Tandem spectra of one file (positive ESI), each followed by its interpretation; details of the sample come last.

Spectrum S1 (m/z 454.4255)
strong (>30%): 166.1222 [C10H16NO+] 184.1336 [C10H18NO2+] 436.4135 [C28H54NO2+]
medium (5-30%): 51.0365 57.0259 57.0703 [C4H9+] 71.0856 [C5H11+] 85.1010 [C6H13+] 123.1444 138.1276 [C9H16N+] 160.0304 270.3142 364.1984 389.0522
Identity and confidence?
Tentatively 10-(octadecylamino)-10-oxodecanoic acid, CCCCCCCCCCCCCCCCCCNC(=O)CCCCCCCCC(=O)O or a related isomer (C28H55NO3, [M+H]+).
Ranked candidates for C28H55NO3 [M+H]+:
  10-(octadecylamino)-10-oxodecanoic acid, CCCCCCCCCCCCCCCCCCNC(=O)CCCCCCCCC(=O)O 70%
  something else 30%

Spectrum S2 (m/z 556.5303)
strong (>30%): 60.0449 [C2H6NO+] 89.0598 133.0860 282.2800 [C18H36NO+] 300.2890 [C18H38NO2+] 538.5198 [C34H68NO3+]
medium (5-30%): 177.1124 256.2616 264.2679 [C18H34N+] 265.2534 [C18H33O+] 318.3026 371.2274 520.5072 [C34H66NO2+] 536.3909
weak (<5%): 65.9967 [C3NO+] 87.9281 180.9017
Which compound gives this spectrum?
Likely the lipid Cer 34:0;O3 (C34H69NO4, [M+H]+).

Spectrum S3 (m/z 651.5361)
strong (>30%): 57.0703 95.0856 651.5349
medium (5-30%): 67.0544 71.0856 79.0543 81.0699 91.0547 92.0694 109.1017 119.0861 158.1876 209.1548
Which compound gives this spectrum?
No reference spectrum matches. Formula: undetermined. By mass alone: 119.0861 C9H11+, 109.1017 C8H13+, 95.0856 C7H11+, 91.0547 C7H7+, 81.0699 C6H9+, 79.0543 C6H7+, 71.0856 C5H11+, 67.0544 C5H7+, 57.0703 C4H9+.

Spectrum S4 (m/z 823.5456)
strong (>30%): 120.9662 339.2893 [C21H39O3+] 459.2487 [C21H41NaO7P+] 485.2633 [C23H43NaO7P+]
medium (5-30%): 90.9689 91.1273 168.8093 219.0446 252.9979 365.3047 [C23H41O3+] 409.0425 542.2698 634.6873 658.6558
Identity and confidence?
Tentative composition C44H81NaO10P+.

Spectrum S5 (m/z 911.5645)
strong (>30%): 651.5345
medium (5-30%): 67.0544 [C5H7+] 71.0858 [C5H11+] 85.1011 [C6H13+] 95.0856 [C7H11+] 131.0859 [C10H11+] 195.8624 283.0189 293.2256 [C22H29+] 311.2406 341.3056 [C21H41O3+] 395.3168 [C24H43O4+]
What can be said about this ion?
Likely the lipid PI 40:6 (C49H83O13P, [M+H]+).

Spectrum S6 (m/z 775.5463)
strong (>30%): 339.2896 [C21H39O3+]
medium (5-30%): 184.0734 [C9H12O4+•]
Annotation?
Ion C42H80O10P+, likely [M+H]+ of C42H79O10P; structure open.

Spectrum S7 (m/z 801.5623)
strong (>30%): 339.2898 [C21H39O3+] 365.3048 [C23H41O3+]
medium (5-30%): 81.0700 [C6H9+] 184.0737 [C9H12O4+•]
What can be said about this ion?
Tentative composition C44H82O10P+.

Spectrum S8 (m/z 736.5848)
strong (>30%): 184.0735 [C5H15NO4P+]
What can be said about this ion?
Tentatively the lipid PC O-32:0;O (C40H82NO8P, [M+H]+).

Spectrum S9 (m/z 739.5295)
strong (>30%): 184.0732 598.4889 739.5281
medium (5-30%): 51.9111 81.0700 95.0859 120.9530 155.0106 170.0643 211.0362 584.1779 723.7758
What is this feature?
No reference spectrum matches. Formula: undetermined. By mass alone: 95.0859 C7H11+, 81.0700 C6H9+.

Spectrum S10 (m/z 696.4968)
strong (>30%): 336.2299 [C16H35NO4P+] 361.2735 [C23H37O3+]
medium (5-30%): 60.9128 118.1111 133.1005 [C10H13+] 333.7774 349.4027
What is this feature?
Tentative composition C39H71NO7P+. Class: Glycerophospholipids.

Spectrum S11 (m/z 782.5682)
strong (>30%): 184.0735 [C5H15NO4P+]
Best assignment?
Likely the lipid PC 36:4 (C44H80NO8P, [M+H]+).

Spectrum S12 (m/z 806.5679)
strong (>30%): 184.0735 [C5H15NO4P+]
What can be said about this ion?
Ion C46H81NO8P+, likely [M+H]+ of C46H80NO8P; structure open. Class: Glycerophospholipids.

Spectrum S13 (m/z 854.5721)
strong (>30%): 577.5173
medium (5-30%): 96.0595 117.9387 196.9610 [C5H3NaO5P+] 219.9698 366.8763 543.0018 552.2682 [C26H44NNaO8P+]
Which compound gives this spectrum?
Likely the lipid PC 40:7 (C48H82NO8P, [M+Na]+). Another ion of the same compound would help confirm this.

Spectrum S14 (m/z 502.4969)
strong (>30%): 88.1121 [C5H14N+] 264.2685 [C18H34N+] 502.4986 [C34H64NO+ (precursor)]
medium (5-30%): 78.0179 81.9418 85.1150 93.9691 423.6523
Best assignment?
Tentative composition C34H64NO+. Another ion of the same compound would help confirm this.

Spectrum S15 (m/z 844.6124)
strong (>30%): 264.2686 [C18H34N+]
medium (5-30%): 252.2680 [C17H34N+] 282.2795 [C18H36NO+] 502.4985 [C34H64NO+] 520.5057 542.4842 666.4781 [C34H68NO11+] 725.5538 [C42H77O9+] 844.6080 [C46H86NO12+ (precursor)]
weak (<5%): 504.5138 [C34H66NO+]
Annotation?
Likely the lipid Hex2Cer 34:1;O2 (C46H87NO13, [M+H-H2O]+).

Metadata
Species: Homo sapiens
Instrument: Thermo Q Exactive Orbitrap
Extract: butanol-methanol (1:1)
Material: LNCaP AI cells
Strain: LNCaP AI
Method: positive polarity, reversed-phase C18
Run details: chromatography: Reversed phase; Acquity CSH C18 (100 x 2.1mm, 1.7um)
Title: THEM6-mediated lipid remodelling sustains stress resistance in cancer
